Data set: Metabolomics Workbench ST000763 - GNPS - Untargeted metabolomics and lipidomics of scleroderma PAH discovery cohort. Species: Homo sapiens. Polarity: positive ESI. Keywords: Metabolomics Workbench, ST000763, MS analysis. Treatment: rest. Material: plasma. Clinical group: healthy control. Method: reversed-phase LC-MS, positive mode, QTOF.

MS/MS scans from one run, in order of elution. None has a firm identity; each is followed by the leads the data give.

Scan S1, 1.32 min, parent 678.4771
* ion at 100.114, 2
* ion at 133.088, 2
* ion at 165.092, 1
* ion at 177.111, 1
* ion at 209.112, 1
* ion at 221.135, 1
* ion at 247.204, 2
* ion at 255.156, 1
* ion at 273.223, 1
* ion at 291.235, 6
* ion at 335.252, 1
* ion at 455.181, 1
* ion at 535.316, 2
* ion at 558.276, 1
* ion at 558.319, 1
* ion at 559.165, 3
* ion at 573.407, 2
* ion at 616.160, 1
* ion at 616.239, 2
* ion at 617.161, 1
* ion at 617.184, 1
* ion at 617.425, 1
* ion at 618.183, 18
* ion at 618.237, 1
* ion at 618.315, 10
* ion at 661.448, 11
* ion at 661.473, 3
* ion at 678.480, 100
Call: Best ion formula, uncertain: C35H68NO11+. A better scan would help confirm this.

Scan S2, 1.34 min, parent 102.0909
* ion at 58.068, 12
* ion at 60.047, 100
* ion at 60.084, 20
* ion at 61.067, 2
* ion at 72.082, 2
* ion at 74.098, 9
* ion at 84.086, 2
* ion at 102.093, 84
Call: Best ion formula, uncertain: C5H12NO+.

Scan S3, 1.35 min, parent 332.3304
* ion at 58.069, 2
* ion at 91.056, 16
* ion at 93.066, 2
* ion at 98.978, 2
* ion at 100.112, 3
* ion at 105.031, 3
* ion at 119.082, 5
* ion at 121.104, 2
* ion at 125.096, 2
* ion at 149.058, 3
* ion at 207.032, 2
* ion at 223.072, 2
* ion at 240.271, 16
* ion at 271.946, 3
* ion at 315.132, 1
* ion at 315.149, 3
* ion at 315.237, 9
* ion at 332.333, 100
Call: Likely Benzyl-dimethyl-tetradecylammonium, CCCCCCCCCCCCCC[N+](C)(C)Cc1ccccc1 or a close isomer (C23H42N, [M]+).

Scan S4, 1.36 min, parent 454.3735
* ion at 55.060, 3
* ion at 83.085, 12 C6H11+
* ion at 89.063, 11
* ion at 100.113, 78
* ion at 133.067, 5
* ion at 133.088, 9
* ion at 177.110, 14
* ion at 221.121, 36
* ion at 283.174, 52 C12H27O7+
* ion at 355.189, 4
* ion at 419.342, 4
* ion at 437.346, 42 C23H49O7+
* ion at 454.374, 100 C23H52NO7+ (precursor)
Call: Best ion formula, uncertain: C23H52NO7+. A better scan would help confirm this. (p = 0.74)

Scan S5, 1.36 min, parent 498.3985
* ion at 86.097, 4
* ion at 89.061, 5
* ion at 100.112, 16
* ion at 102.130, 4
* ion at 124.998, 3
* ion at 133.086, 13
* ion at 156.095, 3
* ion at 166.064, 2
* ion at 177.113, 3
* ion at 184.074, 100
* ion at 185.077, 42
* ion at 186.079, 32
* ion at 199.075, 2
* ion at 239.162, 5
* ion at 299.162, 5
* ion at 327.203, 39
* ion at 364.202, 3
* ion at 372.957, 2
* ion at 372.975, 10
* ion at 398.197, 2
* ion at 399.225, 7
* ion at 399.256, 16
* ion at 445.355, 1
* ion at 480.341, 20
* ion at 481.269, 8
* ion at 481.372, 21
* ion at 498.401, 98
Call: Losses from the precursor: NH3 to 481.372. Small ions: 100.112 C6H14N+. No confident formula. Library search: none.

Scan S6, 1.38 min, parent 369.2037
* ion at 91.057, 3
* ion at 103.059, 2
* ion at 104.061, 2
* ion at 107.087, 2
* ion at 117.068, 3
* ion at 119.086, 80 C9H11+
* ion at 127.089, 3
* ion at 133.063, 8
* ion at 135.078, 5
* ion at 144.099, 4
* ion at 155.082, 4
* ion at 159.114, 2
* ion at 202.131, 3
* ion at 235.124, 4
* ion at 268.155, 2
* ion at 268.171, 5
* ion at 327.079, 14
* ion at 369.207, 100 C23H29O4+ (precursor)
Call: Best ion formula, uncertain: C23H29O4+. A better scan would help confirm this. (p = 0.62)

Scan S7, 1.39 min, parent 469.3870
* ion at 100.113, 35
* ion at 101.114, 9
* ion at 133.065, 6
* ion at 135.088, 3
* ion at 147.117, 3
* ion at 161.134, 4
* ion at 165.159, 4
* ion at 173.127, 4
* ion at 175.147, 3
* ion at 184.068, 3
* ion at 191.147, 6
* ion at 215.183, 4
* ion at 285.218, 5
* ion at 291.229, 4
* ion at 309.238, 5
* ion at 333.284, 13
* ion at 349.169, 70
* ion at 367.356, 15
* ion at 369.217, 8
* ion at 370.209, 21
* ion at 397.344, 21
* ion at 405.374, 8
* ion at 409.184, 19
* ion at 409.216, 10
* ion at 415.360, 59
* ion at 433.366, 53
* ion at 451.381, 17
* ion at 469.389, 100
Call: Best ion formula, uncertain: C28H53O5+. A better scan would help confirm this.

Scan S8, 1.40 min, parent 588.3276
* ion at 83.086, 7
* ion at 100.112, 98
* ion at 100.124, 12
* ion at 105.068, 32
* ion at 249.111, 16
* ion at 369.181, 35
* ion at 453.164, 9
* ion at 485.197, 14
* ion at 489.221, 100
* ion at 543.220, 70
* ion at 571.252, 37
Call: Small ions: 100.112 C6H14N+, 83.086 C6H11+. No confident formula. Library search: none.

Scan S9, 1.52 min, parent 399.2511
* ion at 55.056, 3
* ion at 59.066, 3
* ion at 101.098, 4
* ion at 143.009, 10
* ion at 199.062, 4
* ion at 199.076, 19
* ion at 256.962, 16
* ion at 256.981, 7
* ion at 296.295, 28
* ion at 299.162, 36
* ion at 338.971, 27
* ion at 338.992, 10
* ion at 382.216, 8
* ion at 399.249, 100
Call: [M+H]+ of C18H39O7P, probably Tri(butoxyethyl)phosphate, CCCCOCCOP(=O)(OCCOCCCC)OCCOCCCC.

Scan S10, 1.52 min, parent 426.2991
* ion at 59.061, 3
* ion at 83.088, 7
* ion at 85.031, 19
* ion at 88.077, 22 C4H10NO+
* ion at 88.113, 36 C5H14N+
* ion at 95.088, 2
* ion at 100.113, 100 C6H14N+
* ion at 107.085, 1
* ion at 119.087, 13
* ion at 125.061, 10 C7H9O2+
* ion at 195.123, 5
* ion at 326.710, 11
* ion at 327.196, 7 C21H27O3+
* ion at 367.178, 5
* ion at 367.278, 9
* ion at 426.297, 60 C27H40NO3+ (precursor)
Call: Best ion formula, uncertain: C27H40NO3+. A better scan would help confirm this. (p = 0.76)

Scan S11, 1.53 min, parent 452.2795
* ion at 83.087, 7 C6H11+
* ion at 100.112, 67 C6H14N+
* ion at 157.099, 7
* ion at 271.941, 1
* ion at 435.187, 2
* ion at 452.281, 100 C28H38NO4+ (precursor)
Call: Best ion formula, uncertain: C28H38NO4+. (p = 0.64)

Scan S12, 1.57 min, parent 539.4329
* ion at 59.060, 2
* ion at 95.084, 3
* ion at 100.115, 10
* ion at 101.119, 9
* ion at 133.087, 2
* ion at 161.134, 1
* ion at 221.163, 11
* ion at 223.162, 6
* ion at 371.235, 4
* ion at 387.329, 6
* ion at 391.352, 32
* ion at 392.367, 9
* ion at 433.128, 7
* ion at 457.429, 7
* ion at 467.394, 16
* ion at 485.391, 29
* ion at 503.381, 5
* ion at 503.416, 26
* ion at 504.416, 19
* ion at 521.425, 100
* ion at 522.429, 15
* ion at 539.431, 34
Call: Best ion formula, uncertain: C32H59O6+. A better scan would help confirm this.

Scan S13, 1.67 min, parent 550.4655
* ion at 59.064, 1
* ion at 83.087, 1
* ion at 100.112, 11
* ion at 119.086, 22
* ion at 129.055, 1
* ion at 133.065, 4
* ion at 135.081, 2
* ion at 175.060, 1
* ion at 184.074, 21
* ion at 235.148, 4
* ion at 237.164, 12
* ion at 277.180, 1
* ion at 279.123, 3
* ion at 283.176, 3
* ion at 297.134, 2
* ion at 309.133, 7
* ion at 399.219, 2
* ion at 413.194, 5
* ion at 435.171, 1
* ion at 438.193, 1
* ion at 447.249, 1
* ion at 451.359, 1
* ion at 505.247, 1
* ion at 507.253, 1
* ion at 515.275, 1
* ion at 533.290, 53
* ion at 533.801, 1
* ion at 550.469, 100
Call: Small ions: 119.086 C9H11+, 100.112 C6H14N+. No confident formula. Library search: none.

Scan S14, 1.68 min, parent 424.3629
* ion at 89.061, 14
* ion at 133.086, 21
* ion at 151.096, 3
* ion at 177.113, 6
* ion at 195.121, 4
* ion at 239.149, 100 C10H23O6+
* ion at 325.285, 1
* ion at 407.262, 2
* ion at 407.337, 52 C22H47O6+
* ion at 424.364, 86 C22H50NO6+ (precursor)
Call: Likely Laureth-5, CCCCCCCCCCCCOCCOCCOCCOCCOCCO or a close isomer (C22H46O6, [M+NH4]+). Class: Organooxygen compounds. (p = 0.78).
Candidates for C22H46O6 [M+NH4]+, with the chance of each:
Laureth-5, CCCCCCCCCCCCOCCOCCOCCOCCOCCO (0.78)
CCCCCCCCCCC(C)OCCOCCOCCOCCOCCO (0.04)
something else (0.18)

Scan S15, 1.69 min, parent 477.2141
* ion at 83.050, 1
* ion at 117.010, 5
* ion at 147.020, 4 C5H8O3P+
* ion at 165.031, 10 C5H10O4P+
* ion at 183.040, 23
* ion at 215.086, 1
* ion at 229.002, 46 C5H11O6P2+
* ion at 361.090, 3
* ion at 372.951, 2
* ion at 379.107, 14 C15H25O7P2+
* ion at 416.959, 1
* ion at 417.165, 4
* ion at 432.210, 3
* ion at 435.172, 100 C19H33O7P2+
* ion at 477.218, 46 C22H39O7P2+ (precursor)
Call: Best ion formula, uncertain: C22H39O7P2+. Class: Benzene and substituted derivatives. (p = 0.74)

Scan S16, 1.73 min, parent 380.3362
* ion at 89.061, 18
* ion at 107.071, 1
* ion at 133.086, 15
* ion at 151.096, 4 C6H15O4+
* ion at 177.113, 5
* ion at 195.123, 100 C8H19O5+
* ion at 363.311, 74 C20H43O5+
* ion at 380.339, 47 C20H46NO5+ (precursor)
Call: Likely 3,6,9,12-Tetraoxatetracosan-1-ol, CCCCCCCCCCCCOCCOCCOCCOCCO or a close isomer (C20H42O5, [M+NH4]+). (p = 0.79).
Candidates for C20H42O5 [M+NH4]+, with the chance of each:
3,6,9,12-Tetraoxatetracosan-1-ol, CCCCCCCCCCCCOCCOCCOCCOCCO (0.79)
2-[2-[2-[2-(3-methylundecoxy)ethoxy]ethoxy]ethoxy]ethanol, CCCCCCCCC(C)CCOCCOCCOCCOCCO (0.04)
something else (0.17)

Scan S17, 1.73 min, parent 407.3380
* ion at 84.078, 11
* ion at 89.056, 14
* ion at 100.114, 9
* ion at 133.089, 14
* ion at 239.151, 100 C10H23O6+
* ion at 282.044, 5
* ion at 306.140, 11
* ion at 308.167, 5
* ion at 324.148, 11
* ion at 324.202, 11
* ion at 347.221, 6
* ion at 407.341, 12 C22H47O6+ (precursor)
Call: [M+H]+ of C22H46O6; a weak lead is Laureth-5, CCCCCCCCCCCCOCCOCCOCCOCCOCCO or something close to it. (p = 0.62).
Candidates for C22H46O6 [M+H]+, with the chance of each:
Laureth-5, CCCCCCCCCCCCOCCOCCOCCOCCOCCO (0.50)
CCCCCCCCCCC(C)OCCOCCOCCOCCOCCO (0.03)
something else (0.47)

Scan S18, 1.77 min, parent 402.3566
* ion at 88.113, 1
* ion at 100.112, 2
* ion at 256.965, 2
* ion at 281.162, 1
* ion at 281.174, 2
* ion at 282.182, 4
* ion at 283.263, 97 C18H35O2+
* ion at 343.186, 5
* ion at 402.361, 100 C23H48NO4+ (precursor)
Call: Best ion formula, uncertain: C23H48NO4+. (p = 0.51)

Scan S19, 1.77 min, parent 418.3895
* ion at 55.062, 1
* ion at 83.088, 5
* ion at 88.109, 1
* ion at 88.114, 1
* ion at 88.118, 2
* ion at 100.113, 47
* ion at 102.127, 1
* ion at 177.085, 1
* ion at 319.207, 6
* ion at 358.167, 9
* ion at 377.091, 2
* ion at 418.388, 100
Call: Small ions: 100.113 C6H14N+. Tentative formulas, best first: C24H52NO4+ (score 0.18, explains 31%). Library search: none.
